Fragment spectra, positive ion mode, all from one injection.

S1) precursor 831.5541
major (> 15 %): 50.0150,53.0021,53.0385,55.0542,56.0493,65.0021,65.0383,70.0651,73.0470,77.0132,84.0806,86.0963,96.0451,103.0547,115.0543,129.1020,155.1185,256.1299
Low-mass fragments fit 155.1185 C8H15N2O+, 129.1020 C6H13N2O+, 115.0543 C9H7+, 103.0547 C8H7+, 96.0451 C5H6NO+, 86.0963 C5H12N+, 84.0806 C5H10N+, 70.0651 C4H8N+, 65.0383 C5H5+, 56.0493 C3H6N+, 55.0542 C4H7+, 53.0385 C4H5+.

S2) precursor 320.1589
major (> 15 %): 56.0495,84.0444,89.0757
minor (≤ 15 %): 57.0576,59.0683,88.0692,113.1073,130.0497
Low-mass fragments fit 130.0497 C5H8NO3+, 113.1073 C6H13N2+, 84.0444 C4H6NO+, 56.0495 C3H6N+.

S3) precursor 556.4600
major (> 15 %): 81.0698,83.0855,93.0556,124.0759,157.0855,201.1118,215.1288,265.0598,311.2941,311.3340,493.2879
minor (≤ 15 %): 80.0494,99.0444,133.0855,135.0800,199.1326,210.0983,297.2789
Low-mass fragments fit 124.0759 C7H10NO+, 99.0444 C5H7O2+, 83.0855 C6H11+, 81.0698 C6H9+, 80.0494 C5H6N+. Ranked ion formulas (unconfirmed): C32H62NO6+ 0.13.

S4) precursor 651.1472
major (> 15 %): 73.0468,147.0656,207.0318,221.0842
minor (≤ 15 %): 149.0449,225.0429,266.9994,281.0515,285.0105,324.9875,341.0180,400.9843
Reads as siloxane background ion.

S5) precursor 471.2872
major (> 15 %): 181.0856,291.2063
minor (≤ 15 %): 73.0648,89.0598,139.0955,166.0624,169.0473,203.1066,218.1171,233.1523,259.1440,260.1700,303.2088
Ion formula probably C27H39N2O5+. Class: Benzene and substituted derivatives.
Peaks: 73.0648 C4H9O+ | 181.0856 C10H13O3+ | 203.1066 C13H15O2+ | 218.1171 C13H16NO2+ | 259.1440 C15H19N2O2+ | 291.2063 C17H27N2O2+

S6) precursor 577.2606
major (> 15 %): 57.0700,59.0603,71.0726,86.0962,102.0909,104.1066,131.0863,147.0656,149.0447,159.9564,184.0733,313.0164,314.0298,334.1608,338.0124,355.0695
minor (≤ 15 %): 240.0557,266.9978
Low-mass fragments fit 104.1066 C5H14NO+, 86.0962 C5H12N+, 59.0603 C2H7N2+, 57.0700 C4H9+.

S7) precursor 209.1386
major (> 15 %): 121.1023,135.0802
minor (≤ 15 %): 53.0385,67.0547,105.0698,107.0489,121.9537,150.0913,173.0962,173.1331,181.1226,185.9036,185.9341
Ion formula probably C9H21O5+.

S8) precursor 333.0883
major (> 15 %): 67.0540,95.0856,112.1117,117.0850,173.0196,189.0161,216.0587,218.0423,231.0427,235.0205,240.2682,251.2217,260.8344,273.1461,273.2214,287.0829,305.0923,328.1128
Losses from the precursor: CO to 305.0923, CH2O2 to 287.0829. Low-mass fragments fit 112.1117 C7H14N+, 95.0856 C7H11+, 67.0540 C5H7+.

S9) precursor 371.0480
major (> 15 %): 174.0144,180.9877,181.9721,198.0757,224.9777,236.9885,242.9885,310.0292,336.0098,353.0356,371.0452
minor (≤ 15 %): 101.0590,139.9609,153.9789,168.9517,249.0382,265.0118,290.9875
Losses from the precursor: H2O + NH3 to 336.0098.

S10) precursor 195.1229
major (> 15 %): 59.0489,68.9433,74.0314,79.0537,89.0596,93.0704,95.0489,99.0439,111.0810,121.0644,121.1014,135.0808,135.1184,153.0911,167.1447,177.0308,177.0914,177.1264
Low-mass fragments fit 89.0596 C4H9O2+, 59.0489 C3H7O+.

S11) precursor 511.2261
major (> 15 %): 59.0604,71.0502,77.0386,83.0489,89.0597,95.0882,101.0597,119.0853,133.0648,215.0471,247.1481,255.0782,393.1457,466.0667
Low-mass fragments fit 119.0853 C9H11+, 101.0597 C5H9O2+, 89.0597 C4H9O2+, 83.0489 C5H7O+, 77.0386 C6H5+, 59.0604 C2H7N2+. Ranked ion formulas (unconfirmed): C19H35N4O12+ 0.10.

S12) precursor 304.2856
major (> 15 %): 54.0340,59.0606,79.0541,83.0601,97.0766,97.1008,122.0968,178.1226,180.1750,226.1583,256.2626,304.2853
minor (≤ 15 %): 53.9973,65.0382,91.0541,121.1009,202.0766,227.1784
Low-mass fragments fit 97.1008 C7H13+, 97.0766 C5H9N2+, 91.0541 C7H7+, 83.0601 C4H7N2+, 79.0541 C6H7+, 65.0382 C5H5+, 59.0606 C2H7N2+, 54.0340 C3H4N+.

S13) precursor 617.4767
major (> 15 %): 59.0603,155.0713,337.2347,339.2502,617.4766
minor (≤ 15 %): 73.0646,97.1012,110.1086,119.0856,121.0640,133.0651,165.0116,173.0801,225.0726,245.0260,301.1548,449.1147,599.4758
Low-mass fragments fit 119.0856 C9H11+, 97.1012 C7H13+, 73.0646 C4H9O+, 59.0603 C2H7N2+.

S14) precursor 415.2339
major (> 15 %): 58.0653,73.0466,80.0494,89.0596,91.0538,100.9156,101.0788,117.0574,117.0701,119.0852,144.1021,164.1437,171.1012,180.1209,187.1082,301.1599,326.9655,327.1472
Low-mass fragments fit 164.1437 C11H18N+, 144.1021 C7H14NO2+, 119.0852 C9H11+, 117.0701 C9H9+, 91.0538 C7H7+, 89.0596 C4H9O2+, 80.0494 C5H6N+, 58.0653 C3H8N+.

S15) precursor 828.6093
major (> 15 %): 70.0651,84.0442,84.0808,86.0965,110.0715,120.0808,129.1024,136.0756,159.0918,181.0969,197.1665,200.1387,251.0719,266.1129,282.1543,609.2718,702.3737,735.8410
Low-mass fragments fit 159.0918 C10H11N2+, 136.0756 C8H10NO+, 129.1024 C6H13N2O+, 120.0808 C8H10N+, 86.0965 C5H12N+, 84.0808 C5H10N+, 84.0442 C4H6NO+, 70.0651 C4H8N+.

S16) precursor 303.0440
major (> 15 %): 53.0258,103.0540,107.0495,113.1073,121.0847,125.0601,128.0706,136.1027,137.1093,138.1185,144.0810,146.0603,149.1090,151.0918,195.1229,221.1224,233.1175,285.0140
Low-mass fragments fit 144.0810 C10H10N+, 107.0495 C7H7O+, 103.0540 C8H7+.

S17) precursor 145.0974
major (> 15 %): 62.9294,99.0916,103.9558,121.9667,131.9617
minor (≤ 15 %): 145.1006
Ion formula probably C6H13N2O2+. Some main peaks are unassigned, so the spectrum may be mixed.

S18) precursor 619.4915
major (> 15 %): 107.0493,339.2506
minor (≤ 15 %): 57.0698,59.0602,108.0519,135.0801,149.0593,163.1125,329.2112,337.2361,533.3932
Low-mass fragments fit 107.0493 C7H7O+, 59.0602 C2H7N2+, 57.0698 C4H9+.

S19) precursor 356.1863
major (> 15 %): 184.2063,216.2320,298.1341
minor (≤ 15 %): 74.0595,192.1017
Ion formula probably C21H26NO4+.

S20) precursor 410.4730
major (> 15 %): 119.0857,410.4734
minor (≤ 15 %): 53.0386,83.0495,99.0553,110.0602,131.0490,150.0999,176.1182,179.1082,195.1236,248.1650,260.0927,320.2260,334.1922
Ion formula probably C28H60N+.

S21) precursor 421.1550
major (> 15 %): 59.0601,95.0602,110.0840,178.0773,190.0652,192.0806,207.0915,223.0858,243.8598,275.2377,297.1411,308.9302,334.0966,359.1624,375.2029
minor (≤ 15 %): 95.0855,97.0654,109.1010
Likely Losartan Carboxaldehyde, CCCCc1nc(Cl)c(C=O)n1Cc1ccc(-c2ccccc2-c2nn[nH]n2)cc1 (C22H21ClN6O, [M+H]+). Class: Azoles.
Peaks: 59.0601 C2H7N2+ | 95.0602 C5H7N2+ | 95.0855 C7H11+ | 97.0654 C6H9O+ | 109.1010 C8H13+ | 178.0773 C14H10+• | 190.0652 C14H8N+ | 192.0806 C14H10N+ | 207.0915 C14H11N2+ | 223.0858 C14H11N2O+ | 334.0966 C19H15ClN4+• | 359.1624 C20H19N6O+
Possible structures for C22H21ClN6O [M+H]+ (probability): Losartan Carboxaldehyde, CCCCc1nc(Cl)c(C=O)n1Cc1ccc(-c2ccccc2-c2nn[nH]n2)cc1, p=0.89 | something else, p=0.11

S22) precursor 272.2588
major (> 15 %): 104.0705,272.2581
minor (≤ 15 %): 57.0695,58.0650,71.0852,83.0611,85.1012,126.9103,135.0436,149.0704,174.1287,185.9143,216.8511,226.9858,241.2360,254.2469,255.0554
Likely 2-(Dodecyldimethylammonio)acetate, CCCCCCCCCCCC[N+](C)(C)CC(=O)[O-] or a close isomer (C16H33NO2, [M+H]+). Class: Carboxylic acids and derivatives.
Peaks: 57.0695 C4H9+ | 58.0650 C3H8N+ | 71.0852 C5H11+ | 85.1012 C6H13+ | 104.0705 C4H10NO2+ | 254.2469 C16H32NO+ | 272.2581 precursor
Possible structures for C16H33NO2 [M+H]+ (probability): 2-(Dodecyldimethylammonio)acetate, CCCCCCCCCCCC[N+](C)(C)CC(=O)[O-], p=0.80 | something else, p=0.20

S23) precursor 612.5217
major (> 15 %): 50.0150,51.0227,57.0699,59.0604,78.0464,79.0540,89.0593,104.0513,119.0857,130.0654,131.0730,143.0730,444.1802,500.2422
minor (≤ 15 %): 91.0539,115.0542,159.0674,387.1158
Low-mass fragments fit 130.0654 C9H8N+, 119.0857 C9H11+, 115.0542 C9H7+, 91.0539 C7H7+, 89.0593 C4H9O2+, 79.0540 C6H7+, 59.0604 C2H7N2+, 57.0699 C4H9+, 51.0227 C4H3+.

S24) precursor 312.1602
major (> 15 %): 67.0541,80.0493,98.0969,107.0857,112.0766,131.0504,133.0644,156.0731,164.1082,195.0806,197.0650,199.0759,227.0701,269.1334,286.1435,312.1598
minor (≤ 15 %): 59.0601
Tentatively Piperettine, O=C(C=CC=CC=Cc1ccc2c(c1)OCO2)N1CCCCC1 (C19H21NO3, [M+H]+).
Peaks: 67.0541 C5H7+ | 80.0493 C5H6N+ | 98.0969 C6H12N+ | 107.0857 C8H11+ | 112.0766 C6H10NO+ | 133.0644 C9H9O+ | 195.0806 C14H11O+ | 199.0759 C13H11O2+ | 227.0701 C14H11O3+ | 286.1435 C17H20NO3+ | 312.1598 precursor
Possible structures for C19H21NO3 [M+H]+ (probability): Piperettine, O=C(C=CC=CC=Cc1ccc2c(c1)OCO2)N1CCCCC1, p=0.66 | something else, p=0.34

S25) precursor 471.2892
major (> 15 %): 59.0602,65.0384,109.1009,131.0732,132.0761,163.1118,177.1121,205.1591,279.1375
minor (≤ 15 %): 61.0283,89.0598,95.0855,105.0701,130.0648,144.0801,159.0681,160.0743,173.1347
Low-mass fragments fit 163.1118 C11H15O+, 144.0801 C10H10N+, 130.0648 C9H8N+, 109.1009 C8H13+, 105.0701 C8H9+, 95.0855 C7H11+, 89.0598 C4H9O2+, 65.0384 C5H5+, 61.0283 C2H5O2+, 59.0602 C2H7N2+.
